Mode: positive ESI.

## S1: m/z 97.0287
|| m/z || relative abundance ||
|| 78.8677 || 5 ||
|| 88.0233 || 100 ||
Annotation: Tentative composition C5H5O2+. Possibly formed in the source. Much of the strong signal is not assigned to this ion. Elutes at 72 s.

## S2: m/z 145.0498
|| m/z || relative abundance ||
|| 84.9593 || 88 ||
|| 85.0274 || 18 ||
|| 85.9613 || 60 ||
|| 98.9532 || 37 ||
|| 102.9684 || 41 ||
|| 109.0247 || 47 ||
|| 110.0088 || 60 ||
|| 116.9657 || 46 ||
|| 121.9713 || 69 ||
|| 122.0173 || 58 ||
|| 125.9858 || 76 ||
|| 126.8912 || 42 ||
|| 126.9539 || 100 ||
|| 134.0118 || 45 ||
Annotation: Tentative composition C6H9O4+. Much of the strong signal is not assigned to this ion. Elutes at 74 s.

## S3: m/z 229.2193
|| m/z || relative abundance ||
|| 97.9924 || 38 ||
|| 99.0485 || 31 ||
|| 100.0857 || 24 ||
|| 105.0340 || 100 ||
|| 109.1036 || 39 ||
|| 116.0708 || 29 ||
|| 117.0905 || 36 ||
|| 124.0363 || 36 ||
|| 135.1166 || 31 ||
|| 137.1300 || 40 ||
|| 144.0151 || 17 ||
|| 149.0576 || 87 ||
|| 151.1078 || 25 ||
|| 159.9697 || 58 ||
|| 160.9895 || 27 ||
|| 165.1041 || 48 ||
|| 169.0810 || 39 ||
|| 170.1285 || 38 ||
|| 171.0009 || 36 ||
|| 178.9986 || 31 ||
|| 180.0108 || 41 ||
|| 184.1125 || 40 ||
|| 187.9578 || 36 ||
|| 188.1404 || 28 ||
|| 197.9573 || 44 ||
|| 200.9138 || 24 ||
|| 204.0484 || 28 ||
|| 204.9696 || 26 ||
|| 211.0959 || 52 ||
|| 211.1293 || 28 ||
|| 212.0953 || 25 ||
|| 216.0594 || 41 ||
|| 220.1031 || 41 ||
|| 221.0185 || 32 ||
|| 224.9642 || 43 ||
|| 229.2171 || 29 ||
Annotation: No confident match or formula. Elutes at 77 s.

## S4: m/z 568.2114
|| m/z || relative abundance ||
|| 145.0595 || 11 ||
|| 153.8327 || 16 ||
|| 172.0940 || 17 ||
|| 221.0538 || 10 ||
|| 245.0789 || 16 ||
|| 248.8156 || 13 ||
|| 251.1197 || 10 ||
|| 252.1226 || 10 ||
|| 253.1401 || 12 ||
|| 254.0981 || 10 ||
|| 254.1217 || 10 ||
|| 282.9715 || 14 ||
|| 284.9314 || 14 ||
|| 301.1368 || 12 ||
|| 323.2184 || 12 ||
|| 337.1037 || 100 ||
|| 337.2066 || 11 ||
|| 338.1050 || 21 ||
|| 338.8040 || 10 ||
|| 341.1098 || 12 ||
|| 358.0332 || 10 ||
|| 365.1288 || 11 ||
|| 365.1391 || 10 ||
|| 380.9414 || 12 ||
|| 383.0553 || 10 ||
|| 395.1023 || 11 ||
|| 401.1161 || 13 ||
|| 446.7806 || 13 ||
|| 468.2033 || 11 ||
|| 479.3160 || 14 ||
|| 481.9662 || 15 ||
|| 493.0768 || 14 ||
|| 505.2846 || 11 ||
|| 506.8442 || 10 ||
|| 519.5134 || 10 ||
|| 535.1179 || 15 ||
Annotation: Precursor loses C8H13NO5 to 365.1288. By mass alone: 145.0595 C5H9N2O3+. Elutes at 141 s.

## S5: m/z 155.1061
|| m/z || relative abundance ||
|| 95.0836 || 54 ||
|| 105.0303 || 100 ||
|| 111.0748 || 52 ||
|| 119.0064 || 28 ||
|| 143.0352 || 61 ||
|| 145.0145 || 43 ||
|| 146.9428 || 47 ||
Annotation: Tentative composition C9H15O2+. A better scan would help confirm this. Much of the strong signal is not assigned to this ion. Elutes at 151 s.

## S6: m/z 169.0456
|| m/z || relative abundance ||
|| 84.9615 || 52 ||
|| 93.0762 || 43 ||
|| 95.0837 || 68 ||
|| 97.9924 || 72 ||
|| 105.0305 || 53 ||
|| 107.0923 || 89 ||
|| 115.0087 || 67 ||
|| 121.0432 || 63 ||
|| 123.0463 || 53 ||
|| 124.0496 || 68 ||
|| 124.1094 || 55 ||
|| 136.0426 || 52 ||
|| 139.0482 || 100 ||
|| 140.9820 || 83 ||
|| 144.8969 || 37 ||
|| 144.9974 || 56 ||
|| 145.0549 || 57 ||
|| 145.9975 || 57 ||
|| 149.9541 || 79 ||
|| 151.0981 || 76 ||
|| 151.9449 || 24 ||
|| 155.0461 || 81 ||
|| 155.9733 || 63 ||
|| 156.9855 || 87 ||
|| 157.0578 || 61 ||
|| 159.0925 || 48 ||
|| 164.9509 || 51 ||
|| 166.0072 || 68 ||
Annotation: Precursor loses CH4S to 121.0432, CH2O2 + H2O to 105.0305. Elutes at 171 s.

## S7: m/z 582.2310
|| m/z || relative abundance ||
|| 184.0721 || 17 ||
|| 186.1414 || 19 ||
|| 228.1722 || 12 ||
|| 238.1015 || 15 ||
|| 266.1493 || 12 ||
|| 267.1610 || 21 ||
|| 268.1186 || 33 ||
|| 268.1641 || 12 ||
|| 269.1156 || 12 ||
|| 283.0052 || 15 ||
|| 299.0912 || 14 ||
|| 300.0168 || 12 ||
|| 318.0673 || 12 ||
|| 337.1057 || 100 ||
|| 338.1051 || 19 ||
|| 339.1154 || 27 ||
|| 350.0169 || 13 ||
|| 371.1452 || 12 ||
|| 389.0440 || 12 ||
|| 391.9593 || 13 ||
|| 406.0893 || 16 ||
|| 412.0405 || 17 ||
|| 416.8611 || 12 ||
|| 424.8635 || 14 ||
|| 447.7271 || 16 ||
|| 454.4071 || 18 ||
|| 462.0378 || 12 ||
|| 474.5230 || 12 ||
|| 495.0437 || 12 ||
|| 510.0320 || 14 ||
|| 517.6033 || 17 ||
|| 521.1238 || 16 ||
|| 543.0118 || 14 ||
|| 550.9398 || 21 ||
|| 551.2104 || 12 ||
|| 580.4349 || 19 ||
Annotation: Candidate ion formulas, none certain: C38H32NO5+ 0.09. Elutes at 182 s.

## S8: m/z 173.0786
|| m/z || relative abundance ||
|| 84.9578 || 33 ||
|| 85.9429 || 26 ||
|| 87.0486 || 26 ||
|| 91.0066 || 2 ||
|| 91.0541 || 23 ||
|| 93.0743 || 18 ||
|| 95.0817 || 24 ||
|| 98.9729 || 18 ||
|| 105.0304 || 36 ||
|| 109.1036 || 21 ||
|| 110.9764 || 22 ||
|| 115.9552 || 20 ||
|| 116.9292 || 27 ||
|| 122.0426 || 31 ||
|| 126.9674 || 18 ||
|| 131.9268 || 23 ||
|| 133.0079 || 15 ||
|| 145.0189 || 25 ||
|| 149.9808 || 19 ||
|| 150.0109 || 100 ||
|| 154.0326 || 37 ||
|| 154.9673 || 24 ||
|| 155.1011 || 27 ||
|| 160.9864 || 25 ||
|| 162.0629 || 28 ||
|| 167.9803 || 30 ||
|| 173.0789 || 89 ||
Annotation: Tentative composition C6H14NaO4+. The call may need more than this one scan. Much of the strong signal is not assigned to this ion. Elutes at 217 s.

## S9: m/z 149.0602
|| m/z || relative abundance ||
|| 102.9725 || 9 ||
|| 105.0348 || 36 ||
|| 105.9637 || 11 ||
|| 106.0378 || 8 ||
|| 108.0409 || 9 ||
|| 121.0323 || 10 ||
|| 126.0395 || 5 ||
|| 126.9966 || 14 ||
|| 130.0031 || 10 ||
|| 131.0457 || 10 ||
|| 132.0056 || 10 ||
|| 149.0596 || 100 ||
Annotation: Tentative composition C9H9O2+. Elutes at 226 s.

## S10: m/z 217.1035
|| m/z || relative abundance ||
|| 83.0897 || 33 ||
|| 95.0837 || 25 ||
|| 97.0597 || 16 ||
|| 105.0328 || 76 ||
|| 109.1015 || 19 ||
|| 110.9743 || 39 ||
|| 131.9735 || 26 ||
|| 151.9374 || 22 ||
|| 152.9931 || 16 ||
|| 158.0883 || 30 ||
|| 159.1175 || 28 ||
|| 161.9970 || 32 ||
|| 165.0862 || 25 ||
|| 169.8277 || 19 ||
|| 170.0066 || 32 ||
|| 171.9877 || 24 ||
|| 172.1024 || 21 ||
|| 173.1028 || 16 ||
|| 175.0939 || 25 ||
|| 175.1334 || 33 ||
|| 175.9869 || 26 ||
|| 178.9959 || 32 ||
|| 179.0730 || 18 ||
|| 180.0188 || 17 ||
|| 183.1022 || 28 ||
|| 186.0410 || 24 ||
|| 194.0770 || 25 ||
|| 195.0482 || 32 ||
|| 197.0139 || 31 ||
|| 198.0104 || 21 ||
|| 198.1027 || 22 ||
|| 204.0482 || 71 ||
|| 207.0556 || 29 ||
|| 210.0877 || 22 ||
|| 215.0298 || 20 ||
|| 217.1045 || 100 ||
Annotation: Precursor loses C2H2O to 175.0939. By mass alone: 159.1175 C12H15+. Elutes at 278 s.

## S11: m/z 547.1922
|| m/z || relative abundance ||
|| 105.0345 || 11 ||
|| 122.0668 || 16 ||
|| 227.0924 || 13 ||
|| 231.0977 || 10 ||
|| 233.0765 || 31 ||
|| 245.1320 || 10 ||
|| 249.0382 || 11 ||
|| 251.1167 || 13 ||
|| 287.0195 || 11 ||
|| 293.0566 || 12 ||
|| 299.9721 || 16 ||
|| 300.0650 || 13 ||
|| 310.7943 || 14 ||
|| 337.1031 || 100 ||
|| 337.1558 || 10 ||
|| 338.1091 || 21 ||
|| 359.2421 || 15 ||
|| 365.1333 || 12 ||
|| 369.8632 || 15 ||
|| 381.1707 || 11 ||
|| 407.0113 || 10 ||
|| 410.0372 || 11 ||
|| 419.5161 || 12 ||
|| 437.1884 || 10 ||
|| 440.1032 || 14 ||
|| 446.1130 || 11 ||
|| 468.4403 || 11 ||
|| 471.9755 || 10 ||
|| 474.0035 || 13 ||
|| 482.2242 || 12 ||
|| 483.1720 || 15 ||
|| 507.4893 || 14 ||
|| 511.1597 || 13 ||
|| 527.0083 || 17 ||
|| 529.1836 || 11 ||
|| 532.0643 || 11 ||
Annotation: Precursor loses H2O to 529.1836, CH2O2 + H2O to 483.1720. Elutes at 338 s.

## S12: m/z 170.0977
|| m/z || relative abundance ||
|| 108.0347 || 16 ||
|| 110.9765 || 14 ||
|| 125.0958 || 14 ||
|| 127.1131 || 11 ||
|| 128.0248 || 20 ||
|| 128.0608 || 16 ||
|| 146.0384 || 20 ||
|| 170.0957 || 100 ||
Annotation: Tentative composition C12H12N+. Elutes at 410 s.

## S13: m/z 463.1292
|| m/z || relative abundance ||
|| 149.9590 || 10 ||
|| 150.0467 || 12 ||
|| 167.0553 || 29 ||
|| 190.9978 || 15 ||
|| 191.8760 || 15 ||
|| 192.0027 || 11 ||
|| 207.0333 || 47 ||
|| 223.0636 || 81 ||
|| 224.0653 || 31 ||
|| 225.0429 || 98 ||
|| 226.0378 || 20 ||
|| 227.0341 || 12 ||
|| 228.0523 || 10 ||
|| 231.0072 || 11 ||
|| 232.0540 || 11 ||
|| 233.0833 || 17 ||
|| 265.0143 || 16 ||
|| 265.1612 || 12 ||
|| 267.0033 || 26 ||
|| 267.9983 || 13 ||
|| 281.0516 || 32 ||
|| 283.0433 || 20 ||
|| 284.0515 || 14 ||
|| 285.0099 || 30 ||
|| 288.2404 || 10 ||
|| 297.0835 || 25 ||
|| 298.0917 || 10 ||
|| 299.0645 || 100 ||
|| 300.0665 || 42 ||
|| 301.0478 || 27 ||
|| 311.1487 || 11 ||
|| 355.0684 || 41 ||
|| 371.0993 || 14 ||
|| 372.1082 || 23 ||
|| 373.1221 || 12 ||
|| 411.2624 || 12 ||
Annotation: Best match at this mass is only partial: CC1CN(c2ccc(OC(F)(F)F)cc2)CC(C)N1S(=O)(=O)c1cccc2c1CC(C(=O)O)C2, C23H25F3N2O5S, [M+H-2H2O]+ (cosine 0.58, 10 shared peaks). Elutes at 431 s.

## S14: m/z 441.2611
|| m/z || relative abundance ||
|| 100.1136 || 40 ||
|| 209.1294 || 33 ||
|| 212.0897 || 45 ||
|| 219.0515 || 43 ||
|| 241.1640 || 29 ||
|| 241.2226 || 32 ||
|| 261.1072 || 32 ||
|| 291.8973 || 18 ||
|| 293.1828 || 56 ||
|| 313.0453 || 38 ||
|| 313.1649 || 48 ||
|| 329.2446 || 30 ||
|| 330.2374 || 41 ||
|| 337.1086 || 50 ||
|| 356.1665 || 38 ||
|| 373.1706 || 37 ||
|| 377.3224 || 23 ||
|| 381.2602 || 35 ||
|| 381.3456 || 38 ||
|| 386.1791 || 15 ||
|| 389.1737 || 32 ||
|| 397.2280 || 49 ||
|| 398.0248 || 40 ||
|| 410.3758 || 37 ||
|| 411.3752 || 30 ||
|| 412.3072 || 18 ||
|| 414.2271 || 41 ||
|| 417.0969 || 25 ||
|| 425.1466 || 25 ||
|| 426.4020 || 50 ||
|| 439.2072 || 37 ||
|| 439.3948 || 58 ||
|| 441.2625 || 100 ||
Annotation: Tentative composition C22H42KO6+. Another ion of the same compound would help confirm this. Much of the strong signal is not assigned to this ion. Elutes at 453 s.

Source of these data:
Species: Homo sapiens
Mass spectrometer: maXis (Bruker Daltonics maXis series)
Preparation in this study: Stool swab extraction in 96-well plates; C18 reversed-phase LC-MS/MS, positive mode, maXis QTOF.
Sample: material: human stool
Project: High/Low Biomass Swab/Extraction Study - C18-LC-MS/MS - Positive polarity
Tags: HighBiomass, LowBiomass
Accession: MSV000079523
